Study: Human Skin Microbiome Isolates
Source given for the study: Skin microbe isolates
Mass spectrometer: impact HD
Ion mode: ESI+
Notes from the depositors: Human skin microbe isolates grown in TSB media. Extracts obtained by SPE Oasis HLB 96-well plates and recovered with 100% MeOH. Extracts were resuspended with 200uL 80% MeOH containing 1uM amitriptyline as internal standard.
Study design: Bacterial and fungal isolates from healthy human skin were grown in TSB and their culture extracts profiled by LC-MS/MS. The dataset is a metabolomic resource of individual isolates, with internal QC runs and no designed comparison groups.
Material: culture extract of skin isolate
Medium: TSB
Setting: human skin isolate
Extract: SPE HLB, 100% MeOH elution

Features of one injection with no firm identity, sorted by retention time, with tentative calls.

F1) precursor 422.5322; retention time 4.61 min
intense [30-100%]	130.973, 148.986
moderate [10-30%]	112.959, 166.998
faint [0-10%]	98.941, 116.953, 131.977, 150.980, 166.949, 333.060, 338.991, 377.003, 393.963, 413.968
Likely inorganic or metal-containing ion.

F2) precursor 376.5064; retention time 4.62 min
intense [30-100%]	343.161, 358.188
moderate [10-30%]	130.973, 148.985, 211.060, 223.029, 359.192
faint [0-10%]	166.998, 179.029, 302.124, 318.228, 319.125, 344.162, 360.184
Likely inorganic or metal-containing ion. A better scan would help confirm this.

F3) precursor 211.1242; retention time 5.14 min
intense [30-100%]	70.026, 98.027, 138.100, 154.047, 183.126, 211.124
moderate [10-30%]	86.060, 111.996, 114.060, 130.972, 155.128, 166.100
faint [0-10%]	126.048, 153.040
Unassigned.

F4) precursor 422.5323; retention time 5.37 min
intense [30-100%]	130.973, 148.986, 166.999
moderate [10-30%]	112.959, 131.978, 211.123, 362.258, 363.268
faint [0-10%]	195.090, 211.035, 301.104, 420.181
Likely inorganic or metal-containing ion. A better scan would help confirm this.

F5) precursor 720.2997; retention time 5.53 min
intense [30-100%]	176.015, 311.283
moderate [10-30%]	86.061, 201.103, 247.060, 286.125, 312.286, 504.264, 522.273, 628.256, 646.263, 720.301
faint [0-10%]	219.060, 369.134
No confident match or formula.

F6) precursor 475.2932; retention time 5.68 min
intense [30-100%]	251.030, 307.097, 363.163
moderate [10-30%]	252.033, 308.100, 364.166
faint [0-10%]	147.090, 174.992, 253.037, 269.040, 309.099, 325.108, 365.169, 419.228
Tentative composition C26H35N8O+. Another ion of the same compound would help confirm this. Much of the strong signal is not assigned to this ion.

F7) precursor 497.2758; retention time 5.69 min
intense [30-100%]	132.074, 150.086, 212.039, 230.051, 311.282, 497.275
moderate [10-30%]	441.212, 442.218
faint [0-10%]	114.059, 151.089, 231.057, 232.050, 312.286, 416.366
Tentative composition C26H34N8NaO+. A better scan would help confirm this.

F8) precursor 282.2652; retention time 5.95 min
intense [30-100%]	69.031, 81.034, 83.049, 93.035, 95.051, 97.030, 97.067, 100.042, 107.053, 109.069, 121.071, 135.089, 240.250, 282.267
Low-mass fragments fit 81.034 C5H5O+.

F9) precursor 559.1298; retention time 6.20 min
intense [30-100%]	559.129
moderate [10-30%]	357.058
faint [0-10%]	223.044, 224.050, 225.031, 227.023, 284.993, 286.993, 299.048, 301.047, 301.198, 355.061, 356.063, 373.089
Tentative composition C26H25ClN6NaO3S+. A better scan would help confirm this.
Candidates for C26H25ClN6O3S [M+Na]+, with the chance of each: 8% N#CCCN(C1CCCC1)S(=O)(=O)c1ccc(Nc2ncc3c(n2)-c2ccc(Cl)cc2NC(=O)C3)cc1; 3% [C-]#[N+]CCN(C1CCCC1)S(=O)(=O)c1ccc(Nc2ncc3c(n2)-c2ccc(Cl)cc2NC(=O)C3)cc1; 89% none of these

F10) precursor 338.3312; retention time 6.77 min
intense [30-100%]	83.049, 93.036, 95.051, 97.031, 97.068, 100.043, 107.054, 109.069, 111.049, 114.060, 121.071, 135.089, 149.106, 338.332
Low-mass fragments fit 83.049 C5H7O+.

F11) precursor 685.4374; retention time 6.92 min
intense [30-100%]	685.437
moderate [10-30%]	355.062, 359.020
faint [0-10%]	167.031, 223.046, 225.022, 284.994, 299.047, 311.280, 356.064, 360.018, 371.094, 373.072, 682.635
Ion formula C42H63NaO4P+; adduct and structure open. Another ion of the same compound would help confirm this.

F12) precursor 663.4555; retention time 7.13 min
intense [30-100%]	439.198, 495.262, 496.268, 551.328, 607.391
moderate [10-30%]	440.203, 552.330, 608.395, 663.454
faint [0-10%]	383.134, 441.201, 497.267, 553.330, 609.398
Ion formula C42H64O4P+; adduct and structure open. A better scan would help confirm this.

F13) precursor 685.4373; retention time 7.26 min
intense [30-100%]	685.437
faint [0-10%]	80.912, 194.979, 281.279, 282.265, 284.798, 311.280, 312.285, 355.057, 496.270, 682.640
Tentative composition C37H67O7P2+. A better scan would help confirm this.

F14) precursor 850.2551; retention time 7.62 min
intense [30-100%]	299.049, 355.061, 356.061 [C14H14NO10+], 359.019
moderate [10-30%]	223.044 [C7H11O8+], 225.024 [C6H9O9+], 281.038, 284.996 [C6H7NO12+•], 300.050, 357.059, 360.018 [C9H12O15+•], 371.092 [C23H15O5+], 372.092 [C15H18NO10+], 429.082 [C21H17O10+]
Tentative composition C42H44NO18+. Another ion of the same compound would help confirm this.

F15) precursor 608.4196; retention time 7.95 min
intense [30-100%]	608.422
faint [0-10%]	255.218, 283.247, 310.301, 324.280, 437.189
Tentative composition C31H64NO6P2+. A better scan would help confirm this.
